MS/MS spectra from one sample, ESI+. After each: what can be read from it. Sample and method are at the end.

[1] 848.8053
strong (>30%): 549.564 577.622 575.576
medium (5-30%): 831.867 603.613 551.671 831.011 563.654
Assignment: Tentative composition C54H106NO5+. A better scan would help confirm this. RT 72.2 min.

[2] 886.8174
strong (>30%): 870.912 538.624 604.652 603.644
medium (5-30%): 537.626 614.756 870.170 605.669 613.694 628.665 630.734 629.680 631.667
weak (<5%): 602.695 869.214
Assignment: Tentative composition C57H108NO5+. A better scan would help confirm this. RT 72.2 min.

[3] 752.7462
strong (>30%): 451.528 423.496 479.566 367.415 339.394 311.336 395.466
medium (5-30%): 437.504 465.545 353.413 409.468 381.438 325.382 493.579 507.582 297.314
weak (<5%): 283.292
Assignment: Tentative composition C48H98NO4+. A better scan would help confirm this. RT 72.5 min.

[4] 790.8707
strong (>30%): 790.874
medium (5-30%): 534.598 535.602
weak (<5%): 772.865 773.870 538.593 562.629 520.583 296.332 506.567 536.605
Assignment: Tentatively N,N-dioctadecyloctadecan-1-amine oxide, CCCCCCCCCCCCCCCCCC[N+]([O-])(CCCCCCCCCCCCCCCCCC)CCCCCCCCCCCCCCCCCC or a related isomer (C54H111NO, [M+H]+). Confidence 0.60. RT 72.6 min.
Fragment ions: 296.332 C20H42N+ | 506.567 C35H72N+ | 520.583 C36H74N+ | 534.598 C37H76N+ | 538.593 C36H76NO+ | 562.629 C39H80N+ | 772.865 C54H110N+ (H2O lost) | 790.874 C54H112NO+ precursor
Possible structures for C54H111NO [M+H]+ (probability): N,N-dioctadecyloctadecan-1-amine oxide, CCCCCCCCCCCCCCCCCC[N+]([O-])(CCCCCCCCCCCCCCCCCC)CCCCCCCCCCCCCCCCCC (0.60) | something else (0.40)

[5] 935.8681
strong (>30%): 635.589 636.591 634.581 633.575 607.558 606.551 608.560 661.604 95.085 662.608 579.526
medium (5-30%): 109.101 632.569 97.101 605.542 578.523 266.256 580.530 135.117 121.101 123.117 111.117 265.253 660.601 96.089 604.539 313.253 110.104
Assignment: By mass alone: 135.117 C10H15+, 123.117 C9H15+, 121.101 C9H13+, 111.117 C8H15+, 109.101 C8H13+, 97.101 C7H13+, 95.085 C7H11+. RT 72.6 min.

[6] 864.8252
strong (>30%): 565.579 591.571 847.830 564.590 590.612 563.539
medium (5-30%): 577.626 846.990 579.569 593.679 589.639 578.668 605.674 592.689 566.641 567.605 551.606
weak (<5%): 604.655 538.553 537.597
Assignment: Tentative composition C55H108NO5+. What was isolated is the M+2 isotope of that ion. Confidence 0.55. RT 72.5 min.

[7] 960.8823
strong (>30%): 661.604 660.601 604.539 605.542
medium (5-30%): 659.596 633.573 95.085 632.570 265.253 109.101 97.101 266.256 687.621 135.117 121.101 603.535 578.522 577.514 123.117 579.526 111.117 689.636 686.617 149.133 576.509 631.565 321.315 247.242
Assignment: The ion is C61H116NO6+. What was isolated is the M+2 isotope of that ion. RT 72.6 min.

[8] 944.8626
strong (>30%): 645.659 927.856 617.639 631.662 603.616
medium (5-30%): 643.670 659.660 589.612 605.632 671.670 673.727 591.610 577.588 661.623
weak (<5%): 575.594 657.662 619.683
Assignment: Tentative composition C60H114NO6+. A better scan would help confirm this. RT 72.3 min.

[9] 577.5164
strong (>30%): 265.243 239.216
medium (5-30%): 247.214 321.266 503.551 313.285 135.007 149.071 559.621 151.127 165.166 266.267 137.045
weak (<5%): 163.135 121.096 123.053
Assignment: The ion is C37H69O4+. A better scan would help confirm this. Much of the strong signal is not assigned to this ion. RT 72.5 min.

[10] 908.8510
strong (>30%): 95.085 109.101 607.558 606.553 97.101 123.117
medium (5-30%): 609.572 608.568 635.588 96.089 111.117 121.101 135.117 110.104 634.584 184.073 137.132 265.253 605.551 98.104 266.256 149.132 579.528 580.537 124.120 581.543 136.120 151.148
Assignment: Tentative composition C57H112NO6+. What was isolated is the M+2 isotope of that ion. Confidence 0.81. RT 72.5 min.

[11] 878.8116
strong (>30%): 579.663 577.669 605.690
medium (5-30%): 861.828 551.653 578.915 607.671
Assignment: Tentative composition C55H108NO6+. A better scan would help confirm this. RT 72.2 min.

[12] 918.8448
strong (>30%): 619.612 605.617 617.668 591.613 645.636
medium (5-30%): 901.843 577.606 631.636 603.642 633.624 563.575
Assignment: The ion is C58H112NO6+. A better scan would help confirm this. RT 72.2 min.

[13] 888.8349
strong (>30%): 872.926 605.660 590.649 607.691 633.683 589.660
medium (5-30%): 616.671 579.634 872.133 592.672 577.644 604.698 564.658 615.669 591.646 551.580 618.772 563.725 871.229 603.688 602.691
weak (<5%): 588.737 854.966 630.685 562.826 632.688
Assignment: Tentative composition C57H110NO5+. RT 72.5 min.

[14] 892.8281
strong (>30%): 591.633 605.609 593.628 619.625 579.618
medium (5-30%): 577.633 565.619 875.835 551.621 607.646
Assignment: Tentative composition C56H110NO6+. Confidence 0.78. RT 72.2 min.

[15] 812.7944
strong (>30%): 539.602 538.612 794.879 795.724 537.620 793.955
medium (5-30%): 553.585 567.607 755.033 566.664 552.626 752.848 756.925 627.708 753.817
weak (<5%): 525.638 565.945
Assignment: Tentative composition C51H104NO5+. What was isolated is the M+2 isotope of that ion. RT 72.4 min.

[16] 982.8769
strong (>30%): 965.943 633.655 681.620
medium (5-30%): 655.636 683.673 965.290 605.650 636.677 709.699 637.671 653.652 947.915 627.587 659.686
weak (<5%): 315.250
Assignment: Tentative composition C63H116NO6+. Much of the strong signal is not assigned to this ion. RT 72.4 min.

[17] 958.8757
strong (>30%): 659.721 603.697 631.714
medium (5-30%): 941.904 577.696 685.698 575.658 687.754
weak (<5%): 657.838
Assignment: Tentative composition C61H116NO6+. RT 72.5 min.

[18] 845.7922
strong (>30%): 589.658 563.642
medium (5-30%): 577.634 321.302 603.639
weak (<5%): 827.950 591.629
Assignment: Tentative composition C55H105O5+. A better scan would help confirm this. Much of the strong signal is not assigned to this ion. RT 72.5 min.

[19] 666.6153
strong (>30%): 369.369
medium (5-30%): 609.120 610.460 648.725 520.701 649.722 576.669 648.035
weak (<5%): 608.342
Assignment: Tentative composition C45H80NO2+. A better scan would help confirm this. RT 72.6 min.

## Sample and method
Organism or sample type: Homo sapiens
Mass spectrometer: LTQ Orbitrap Velos
Treatment: MERS-CoV delta35 mutant infection
Method: lipidomics, positive mode
Time: 18 hours
Material: Calu-3 2B4 cells
Study: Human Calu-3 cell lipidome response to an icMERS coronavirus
